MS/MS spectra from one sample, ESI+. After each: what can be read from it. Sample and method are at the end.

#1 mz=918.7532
{269.183, 4}, {293.249, 4}, {311.242, 8}, {313.242, 24}, {571.500, 6}, {573.508, 86} = C34H69O6+, {575.536, 13}, {597.524, 59} = C40H69O3+, {599.560, 69} = C37H75O5+, {623.539, 30} = C42H71O3+
{645.600, 31}, {647.552, 4}, {883.813, 14}, {901.793, 100}
Annotation: Best ion formula, uncertain: C59H100NO6+. Likely class: Glycerolipids. (p = 0.80). tR 4109 s.

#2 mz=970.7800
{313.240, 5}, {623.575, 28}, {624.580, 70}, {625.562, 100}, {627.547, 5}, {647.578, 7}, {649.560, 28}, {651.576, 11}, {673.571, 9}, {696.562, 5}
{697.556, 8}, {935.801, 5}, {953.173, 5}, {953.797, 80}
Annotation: Best ion formula, uncertain: C63H102NO6+. What was isolated is the M+2 isotope of that ion. (p = 0.72). tR 4109 s.

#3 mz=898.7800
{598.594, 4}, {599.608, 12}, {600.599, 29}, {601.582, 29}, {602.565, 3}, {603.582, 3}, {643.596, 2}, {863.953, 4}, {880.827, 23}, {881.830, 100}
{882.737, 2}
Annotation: Ion formula C57H104NO6+; adduct and structure open. A better scan would help confirm this. Some main peaks are unassigned, so the spectrum may be mixed. tR 4126 s.

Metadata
Species: Mus musculus
Acquired on: LTQ Orbitrap Velos
Preparation in this study: MPLEx chloroform/methanol extraction of homogenized lung; lipid (organic) phase analyzed by LC-MS/MS on LTQ Orbitrap Velos, positive mode.
Sample metadata: method: lipidomics LC-MS/MS positive mode, LTQ Orbitrap Velos; time: 7 days; material: lung
Study: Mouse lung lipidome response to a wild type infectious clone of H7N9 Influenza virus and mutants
Keywords: omics, lipidomics, H7N9
